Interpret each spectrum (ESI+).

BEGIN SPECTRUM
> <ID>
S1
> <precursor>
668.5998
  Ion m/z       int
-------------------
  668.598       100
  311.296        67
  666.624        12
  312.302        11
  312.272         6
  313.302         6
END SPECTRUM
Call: Reads as inorganic or metal-containing ion. A better scan would help confirm this. Eluted at 10.7 min.

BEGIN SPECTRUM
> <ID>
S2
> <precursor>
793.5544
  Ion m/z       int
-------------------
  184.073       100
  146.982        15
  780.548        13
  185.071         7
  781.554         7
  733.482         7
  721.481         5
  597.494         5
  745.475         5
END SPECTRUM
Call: Ion formula probably C45H79NO8P+. Eluted at 10.9 min.

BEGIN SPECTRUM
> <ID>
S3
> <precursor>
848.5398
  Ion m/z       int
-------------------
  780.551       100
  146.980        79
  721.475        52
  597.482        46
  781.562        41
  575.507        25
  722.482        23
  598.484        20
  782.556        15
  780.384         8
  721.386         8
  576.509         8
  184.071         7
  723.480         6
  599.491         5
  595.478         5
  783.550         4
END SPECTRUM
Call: Ion formula probably C45H80NNaO10P+. Another ion of the same compound would help confirm this. Eluted at 10.6 min.
Assigned peaks: 783.550 = C44H80O9P+ (CNNaO lost)

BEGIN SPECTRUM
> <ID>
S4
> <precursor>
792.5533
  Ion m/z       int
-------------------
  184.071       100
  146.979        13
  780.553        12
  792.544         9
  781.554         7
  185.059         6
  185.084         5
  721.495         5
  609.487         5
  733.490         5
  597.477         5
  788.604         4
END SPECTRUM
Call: Ion formula probably C45H79NO8P+. Eluted at 10.7 min.

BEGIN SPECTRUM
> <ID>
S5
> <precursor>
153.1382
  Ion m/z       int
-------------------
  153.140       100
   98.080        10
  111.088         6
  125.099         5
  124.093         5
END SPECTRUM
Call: Ion formula probably C9H17N2+. Eluted at 10.9 min.

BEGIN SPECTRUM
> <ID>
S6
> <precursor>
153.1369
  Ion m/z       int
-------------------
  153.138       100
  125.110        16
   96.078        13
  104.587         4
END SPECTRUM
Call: Ion formula probably C9H17N2+. A better scan would help confirm this. Eluted at 11.0 min.

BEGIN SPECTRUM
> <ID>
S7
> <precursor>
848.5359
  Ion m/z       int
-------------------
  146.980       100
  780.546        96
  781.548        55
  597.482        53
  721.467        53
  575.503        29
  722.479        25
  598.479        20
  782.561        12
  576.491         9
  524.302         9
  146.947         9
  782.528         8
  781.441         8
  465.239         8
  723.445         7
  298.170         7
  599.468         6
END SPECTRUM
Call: Ion formula probably C45H80NNaO10P+. Another ion of the same compound would help confirm this. Eluted at 11.2 min.
Assigned peaks: 146.947 = C3O5P+

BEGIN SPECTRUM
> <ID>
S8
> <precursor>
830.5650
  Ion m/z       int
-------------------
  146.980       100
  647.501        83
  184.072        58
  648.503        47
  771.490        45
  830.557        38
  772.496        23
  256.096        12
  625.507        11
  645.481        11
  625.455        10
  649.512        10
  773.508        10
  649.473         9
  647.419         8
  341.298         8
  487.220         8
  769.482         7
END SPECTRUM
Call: Composition C46H82NNaO8P+; not identified further. Eluted at 11.1 min.
Assigned peaks: 830.557 = C46H82NNaO8P+ (precursor); 773.508 = C43H75NaO8P+ (C3H7N lost); 771.490 = C43H73NaO8P+ (C3H9N lost); 487.220 = C25H37NaO6P+

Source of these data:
Source given for the study: animalia
Instrument: maXis
Preparation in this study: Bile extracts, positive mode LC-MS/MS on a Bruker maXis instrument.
Material: bile
Method: positive mode LC-MS/MS, maXis
Data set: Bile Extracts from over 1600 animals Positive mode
